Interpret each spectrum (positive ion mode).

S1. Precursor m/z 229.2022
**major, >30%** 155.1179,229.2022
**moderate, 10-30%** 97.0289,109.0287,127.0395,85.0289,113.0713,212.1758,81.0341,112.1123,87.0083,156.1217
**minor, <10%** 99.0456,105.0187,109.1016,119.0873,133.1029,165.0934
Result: Ion C11H25N4O+, likely [M+H]+ of C11H24N4O; structure open. A better scan would help confirm this. (p = 0.85). Retention 2.2 min.
Assigned peaks: 81.0341 C5H5O+ | 109.1016 C8H13+ | 112.1123 C7H14N+ | 113.0713 C5H9N2O+ | 155.1179 C8H15N2O+ | 212.1758 C11H22N3O+ | 229.2022 C11H25N4O+ precursor
Candidates for C11H24N4O [M+H]+, with the chance of each: N-(3-aminopropyl)-N'-(3-isocyanatopropyl)butane-1,4-diamine, NCCCNCCCCNCCCN=C=O, p=0.12 | NCCCNCCCCN1CCCNC1=O (in silico), p=0.10 | not listed, p=0.78

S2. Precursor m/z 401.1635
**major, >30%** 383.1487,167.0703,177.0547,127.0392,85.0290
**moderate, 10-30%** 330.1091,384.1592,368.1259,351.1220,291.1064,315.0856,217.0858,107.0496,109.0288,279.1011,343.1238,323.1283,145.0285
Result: Small ions: 109.0288 C6H5O2+, 107.0496 C7H7O+, 85.0290 C4H5O2+. Retention 2.2 min.

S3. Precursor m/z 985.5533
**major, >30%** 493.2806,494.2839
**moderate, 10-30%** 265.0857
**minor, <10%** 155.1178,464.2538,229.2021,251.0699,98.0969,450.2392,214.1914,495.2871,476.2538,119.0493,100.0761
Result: Best ion formula, uncertain: C56H73N8O8+. (p = 0.62). Retention 2.3 min.
Assigned peaks: 155.1178 C8H15N2O+ | 229.2021 C11H25N4O+ | 251.0699 C16H11O3+

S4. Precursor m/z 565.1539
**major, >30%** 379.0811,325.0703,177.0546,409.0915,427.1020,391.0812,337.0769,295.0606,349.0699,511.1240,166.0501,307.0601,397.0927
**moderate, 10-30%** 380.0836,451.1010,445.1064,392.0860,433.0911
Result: Ion formula C26H29O14+; adduct and structure open. Likely class: Flavonoids. (p = 1.00). Retention 2.3 min.
Assigned peaks: 177.0546 C10H9O3+ | 295.0606 C17H11O5+ | 307.0601 C18H11O5+ | 325.0703 C18H13O6+ | 337.0769 C12H17O11+ | 397.0927 C21H17O8+ | 427.1020 C22H19O9+ | 433.0911 C24H17O8+ | 511.1240 C26H23O11+

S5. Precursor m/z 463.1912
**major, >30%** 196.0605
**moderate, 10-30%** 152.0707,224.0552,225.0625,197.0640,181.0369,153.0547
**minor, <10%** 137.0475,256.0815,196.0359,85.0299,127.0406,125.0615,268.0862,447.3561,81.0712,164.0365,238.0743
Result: Ion C19H31N2O11+, likely [M+NH4]+ of C19H27NO11; structure open. (p = 0.74). Retention 2.3 min.
Assigned peaks: 152.0707 C8H10NO2+ | 153.0547 C8H9O3+ | 181.0369 C8H7NO4+• | 196.0605 C9H10NO4+ | 224.0552 C10H10NO5+ | 225.0625 C10H11NO5+• | 256.0815 C11H14NO6+

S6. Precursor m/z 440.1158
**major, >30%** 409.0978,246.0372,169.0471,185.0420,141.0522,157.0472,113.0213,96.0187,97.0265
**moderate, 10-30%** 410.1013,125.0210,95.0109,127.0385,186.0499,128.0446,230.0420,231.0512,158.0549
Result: Ion C17H23NNaO11+, likely [M+Na]+ of C17H23NO11; structure open. (p = 0.78). Retention 2.3 min.
Assigned peaks: 95.0109 C3H4NaO2+ | 97.0265 C3H6NaO2+ | 113.0213 C3H6NaO3+ | 125.0210 C4H6NaO3+ | 127.0385 C6H7O3+ | 141.0522 C5H10NaO3+ | 157.0472 C5H10NaO4+ | 169.0471 C6H10NaO4+ | 185.0420 C6H10NaO5+ | 230.0420 C10H9NNaO4+ | 231.0512 C9H11O7+ | 246.0372 C10H9NNaO5+ | 409.0978 C16H20NNaO10+•
Candidates for C17H23NO11 [M+Na]+, with the chance of each: HDM2BOA-glucoside, COc1ccc2c(c1OC)OC(OC1OC(CO)C(O)C(O)C1O)C(=O)N2OC, p=0.44 | not listed, p=0.56

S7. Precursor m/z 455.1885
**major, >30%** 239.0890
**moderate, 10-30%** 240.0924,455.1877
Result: Likely metal adduct ion. (p = 0.53). Retention 2.3 min.

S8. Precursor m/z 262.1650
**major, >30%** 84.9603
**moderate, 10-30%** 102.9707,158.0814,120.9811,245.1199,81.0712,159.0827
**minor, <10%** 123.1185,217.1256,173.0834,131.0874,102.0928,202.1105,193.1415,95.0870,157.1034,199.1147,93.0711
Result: Best ion formula, uncertain: C12H24NO5+. This spectrum alone may not be enough to confirm it. Some main peaks are unassigned, so the spectrum may be mixed. Retention 2.4 min.

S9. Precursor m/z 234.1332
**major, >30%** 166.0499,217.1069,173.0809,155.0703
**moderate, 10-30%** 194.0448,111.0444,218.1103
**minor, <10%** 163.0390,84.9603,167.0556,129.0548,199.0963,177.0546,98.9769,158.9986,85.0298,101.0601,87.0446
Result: Ion formula C10H20NO5+; adduct and structure open. (p = 1.00). Retention 2.5 min.
Assigned peaks: 87.0446 C4H7O2+ | 101.0601 C5H9O2+ | 111.0444 C6H7O2+ | 129.0548 C6H9O3+ | 155.0703 C8H11O3+ | 173.0809 C8H13O4+ | 199.0963 C10H15O4+ | 217.1069 C10H17O5+

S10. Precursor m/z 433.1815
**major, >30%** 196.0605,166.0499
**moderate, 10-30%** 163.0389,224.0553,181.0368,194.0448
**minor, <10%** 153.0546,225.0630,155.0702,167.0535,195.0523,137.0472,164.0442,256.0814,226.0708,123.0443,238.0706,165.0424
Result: Ion C18H29N2O10+, likely [M+NH4]+ of C18H25NO10; structure open. (p = 0.80). Retention 2.5 min.
Assigned peaks: 153.0546 C8H9O3+ | 155.0702 C8H11O3+ | 163.0389 C9H7O3+ | 166.0499 C8H8NO3+ | 181.0368 C8H7NO4+• | 194.0448 C9H8NO4+ | 196.0605 C9H10NO4+ | 224.0553 C10H10NO5+ | 226.0708 C10H12NO5+ | 256.0814 C11H14NO6+

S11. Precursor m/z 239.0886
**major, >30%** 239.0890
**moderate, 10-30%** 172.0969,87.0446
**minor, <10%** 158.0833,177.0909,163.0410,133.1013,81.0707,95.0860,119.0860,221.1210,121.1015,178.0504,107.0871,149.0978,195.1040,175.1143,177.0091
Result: Best ion formula, uncertain: C10H16NaO5+. This ion alone may not settle the call. Retention 2.5 min.

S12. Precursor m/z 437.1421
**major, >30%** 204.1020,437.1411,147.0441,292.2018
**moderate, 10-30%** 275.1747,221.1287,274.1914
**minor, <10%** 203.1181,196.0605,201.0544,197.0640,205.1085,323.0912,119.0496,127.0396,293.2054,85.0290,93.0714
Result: Ion formula C19H26NaO10+; adduct and structure open. This ion alone may not settle the call. Retention 2.5 min.

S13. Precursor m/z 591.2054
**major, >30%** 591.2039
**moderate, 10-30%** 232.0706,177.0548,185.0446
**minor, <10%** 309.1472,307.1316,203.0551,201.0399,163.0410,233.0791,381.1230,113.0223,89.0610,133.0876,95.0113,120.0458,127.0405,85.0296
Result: Ion C27H36NaO13+, likely [M+Na]+ of C27H36O13; structure open. (p = 0.76). Retention 2.5 min.
Assigned peaks: 85.0296 C4H5O2+ | 95.0113 C3H4NaO2+ | 177.0548 C10H9O3+ | 185.0446 C8H9O5+ | 201.0399 C8H9O6+ | 203.0551 C8H11O6+ | 232.0706 C11H13NaO4+• | 233.0791 C11H14NaO4+ | 307.1316 C18H20NaO3+ | 309.1472 C18H22NaO3+ | 591.2039 C27H36NaO13+ precursor
Candidates for C27H36O13 [M+Na]+, with the chance of each: Citrusin B, COc1cc(C(O)C(CO)Oc2c(OC)cc(C=CCO)cc2OC)ccc1OC1OC(CO)C(O)C(O)C1O, p=0.19 | COc1cc(C(O)C(COC2OC(CO)C(O)C(O)C2O)Oc2c(OC)cc(CC=CO)cc2OC)ccc1O, p=0.05 | COc1cc(C(O)C(COC2OC(CO)C(O)C(O)C2O)Oc2c(OC)cc(C=CCO)cc2OC)ccc1O, p=0.05 | not listed, p=0.71

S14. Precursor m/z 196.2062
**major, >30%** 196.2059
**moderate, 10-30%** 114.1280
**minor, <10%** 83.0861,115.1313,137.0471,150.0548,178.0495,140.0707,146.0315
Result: Likely N,N-Dicyclohexylmethylamine, CN(C1CCCCC1)C1CCCCC1 (C13H25N, [M+H]+). Likely class: Organonitrogen compounds. (p = 0.88). Retention 2.5 min.
Assigned peaks: 83.0861 C6H11+ | 114.1280 C7H16N+ | 196.2059 C13H26N+ precursor
Candidates for C13H25N [M+H]+, with the chance of each: N,N-Dicyclohexylmethylamine, CN(C1CCCCC1)C1CCCCC1, p=0.88 | N-hept-6-enylcyclohexanamine, C=CCCCCCNC1CCCCC1, p=0.05 | not listed, p=0.07

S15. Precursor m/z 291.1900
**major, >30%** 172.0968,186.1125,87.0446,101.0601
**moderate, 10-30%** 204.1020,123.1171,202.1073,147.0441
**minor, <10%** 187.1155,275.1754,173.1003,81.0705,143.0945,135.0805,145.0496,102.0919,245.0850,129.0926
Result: Small ions: 123.1171 C9H15+, 101.0601 C5H9O2+, 87.0446 C4H7O2+, 81.0705 C6H9+. Tentative formulas, best first: C13H27N2O5+, score 0.12. Retention 2.6 min.

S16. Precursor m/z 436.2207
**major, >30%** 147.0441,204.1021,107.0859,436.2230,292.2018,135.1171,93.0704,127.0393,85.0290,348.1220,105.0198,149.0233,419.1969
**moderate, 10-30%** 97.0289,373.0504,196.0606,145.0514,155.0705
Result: Mass differences fit NH3 to 419.1969. Small ions: 135.1171 C10H15+, 127.0393 C6H7O3+, 107.0859 C8H11+, 97.0289 C5H5O2+, 93.0704 C7H9+, 85.0290 C4H5O2+. Tentative formulas, best first: C23H31N3NaO4+, score 0.11. Retention 2.6 min.

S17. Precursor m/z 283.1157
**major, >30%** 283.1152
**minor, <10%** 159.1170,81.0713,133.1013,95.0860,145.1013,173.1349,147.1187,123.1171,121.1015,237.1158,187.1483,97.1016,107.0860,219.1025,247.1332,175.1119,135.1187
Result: Best ion formula, uncertain: C12H20NaO6+. This ion alone may not settle the call. Retention 2.6 min.

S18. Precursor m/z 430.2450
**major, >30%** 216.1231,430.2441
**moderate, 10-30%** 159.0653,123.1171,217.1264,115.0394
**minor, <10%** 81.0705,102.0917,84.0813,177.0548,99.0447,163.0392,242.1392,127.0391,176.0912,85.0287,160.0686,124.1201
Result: Likely COC(=O)CCC(=O)OCCN1C(C)(C)CC(OC(=O)CCC(=O)OC)CC1(C)C (C21H35NO8, [M+H]+). Likely class: Carboxylic acids and derivatives. (p = 0.78). Retention 2.6 min.
Assigned peaks: 81.0705 C6H9+ | 84.0813 C5H10N+ tetrahydropyridinium (piperidine type) | 99.0447 C5H7O2+ | 102.0917 C5H12NO+ | 115.0394 C5H7O3+ | 123.1171 C9H15+ | 159.0653 C7H11O4+ | 163.0392 C9H7O3+ | 177.0548 C10H9O3+ | 216.1231 C10H18NO4+ | 242.1392 C12H20NO4+ | 430.2441 C21H36NO8+ precursor
Candidates for C21H35NO8 [M+H]+, with the chance of each: COC(=O)CCC(=O)OCCN1C(C)(C)CC(OC(=O)CCC(=O)OC)CC1(C)C, p=0.78 | not listed, p=0.22

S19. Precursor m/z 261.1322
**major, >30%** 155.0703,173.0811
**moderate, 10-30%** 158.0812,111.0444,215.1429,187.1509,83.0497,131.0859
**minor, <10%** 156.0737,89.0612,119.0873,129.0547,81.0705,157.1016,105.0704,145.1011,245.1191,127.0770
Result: Best ion formula, uncertain: C12H21O6+. (p = 0.55). Retention 2.6 min.
Assigned peaks: 81.0705 C6H9+ | 83.0497 C5H7O+ | 105.0704 C8H9+ | 111.0444 C6H7O2+ | 129.0547 C6H9O3+ | 131.0859 C10H11+ | 145.1011 C11H13+ | 155.0703 C8H11O3+ | 173.0811 C8H13O4+
Candidates for C12H20O6 [M+H]+, with the chance of each: 1,4,7,10-tetraoxacyclohexadecane-11,16-dione, O=C1CCCCC(=O)OCCOCCOCCO1, p=0.53 | not listed, p=0.47

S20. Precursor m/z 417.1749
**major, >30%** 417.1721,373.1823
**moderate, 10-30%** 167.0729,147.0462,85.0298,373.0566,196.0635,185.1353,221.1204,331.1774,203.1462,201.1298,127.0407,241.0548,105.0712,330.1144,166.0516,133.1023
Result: Small ions: 133.1023 C10H13+. Retention 2.6 min.

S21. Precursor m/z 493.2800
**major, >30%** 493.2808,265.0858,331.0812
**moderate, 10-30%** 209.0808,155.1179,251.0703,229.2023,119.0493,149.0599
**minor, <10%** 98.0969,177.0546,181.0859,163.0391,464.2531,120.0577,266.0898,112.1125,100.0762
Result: [M+H]+ of C28H36N4O4; a weak lead is O=C1C2c3cc(ccc3OC2c2ccc(O)cc2)C2CC(O)=NCCCN1CCCCNCCCN2 or something close to it. (p = 0.51). Retention 2.7 min.
Assigned peaks: 98.0969 C6H12N+ | 100.0762 C5H10NO+ | 112.1125 C7H14N+ | 119.0493 C8H7O+ | 120.0577 C8H8O+• | 149.0599 C9H9O2+ | 155.1179 C8H15N2O+ | 163.0391 C9H7O3+ | 177.0546 C10H9O3+ | 181.0859 C10H13O3+ | 209.0808 C11H13O4+ | 229.2023 C11H25N4O+ | 251.0703 C16H11O3+ | 265.0858 C17H13O3+ | 464.2531 C27H34N3O4+ | 493.2808 C28H37N4O4+ precursor
Candidates for C28H36N4O4 [M+H]+, with the chance of each: O=C1C2c3cc(ccc3OC2c2ccc(O)cc2)C2CC(O)=NCCCN1CCCCNCCCN2, p=0.38 | O=C1CC2NCCCNCCCCN(CCCN1)C(=O)C=Cc1ccc(O)c(c1)Oc1ccc2cc1, p=0.12 | O=C1CC2NCCCNCCCCN(CCCN1)C(=O)C1c3c(cccc32)OC1c1ccc(O)cc1, p=0.06 | not listed, p=0.44

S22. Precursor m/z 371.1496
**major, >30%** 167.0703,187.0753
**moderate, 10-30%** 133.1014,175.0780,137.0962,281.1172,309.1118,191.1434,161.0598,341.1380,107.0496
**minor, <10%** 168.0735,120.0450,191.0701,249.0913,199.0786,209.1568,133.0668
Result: Best ion formula, uncertain: C21H23O6+. (p = 0.88). Retention 2.7 min.
Assigned peaks: 107.0496 C7H7O+ | 133.1014 C10H13+ | 137.0962 C9H13O+ | 161.0598 C10H9O2+ | 167.0703 C9H11O3+ | 187.0753 C12H11O2+ | 191.0701 C11H11O3+ | 191.1434 C13H19O+ | 249.0913 C17H13O2+ | 281.1172 C18H17O3+ | 309.1118 C19H17O4+ | 341.1380 C20H21O5+
Candidates for C21H24O7 [M+H-H2O]+, with the chance of each: Simulanol, COc1cc(C2Oc3c(OC)cc(C=CCO)cc3C2CO)cc(OC)c1O, p=0.20 | not listed, p=0.80

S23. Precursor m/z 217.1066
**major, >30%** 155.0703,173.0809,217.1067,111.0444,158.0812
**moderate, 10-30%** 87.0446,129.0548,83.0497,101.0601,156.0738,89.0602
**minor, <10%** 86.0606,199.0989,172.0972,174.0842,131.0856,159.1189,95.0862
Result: [M+H]+ of C10H16O5; best candidate, uncertain: Lactone G (AA-DEG), O=C1CCCCC(=O)OCCOCCO1. A better scan would help confirm this. (p = 0.58). Retention 2.7 min.
Assigned peaks: 83.0497 C5H7O+ | 87.0446 C4H7O2+ | 89.0602 C4H9O2+ | 95.0862 C7H11+ | 101.0601 C5H9O2+ | 111.0444 C6H7O2+ | 129.0548 C6H9O3+ | 155.0703 C8H11O3+ | 173.0809 C8H13O4+ | 217.1067 C10H17O5+ precursor
Candidates for C10H16O5 [M+H]+, with the chance of each: Lactone G (AA-DEG), O=C1CCCCC(=O)OCCOCCO1, p=0.58 | not listed, p=0.42

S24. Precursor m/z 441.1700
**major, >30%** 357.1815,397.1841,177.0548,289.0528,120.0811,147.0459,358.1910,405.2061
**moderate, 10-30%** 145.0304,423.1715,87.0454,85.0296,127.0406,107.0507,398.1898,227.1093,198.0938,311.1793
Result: Small ions: 120.0811 C8H10N+. Often a marker: 120.0811 (phenylalanine immonium); isomers are possible. Retention 2.8 min.

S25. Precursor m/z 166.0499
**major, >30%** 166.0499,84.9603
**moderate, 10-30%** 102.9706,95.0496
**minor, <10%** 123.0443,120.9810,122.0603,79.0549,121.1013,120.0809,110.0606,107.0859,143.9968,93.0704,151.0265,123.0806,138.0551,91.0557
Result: Reads as calcium adduct ion (CaC2H12N3O3+). (p = 0.59). Retention 2.8 min.

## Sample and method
Species: Zea mays
MS platform: Q-Exactive
Sample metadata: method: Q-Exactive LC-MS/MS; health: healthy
Data set: 3D-Maize I
Keywords: Maize, Metabolomics, LC-MS/MS
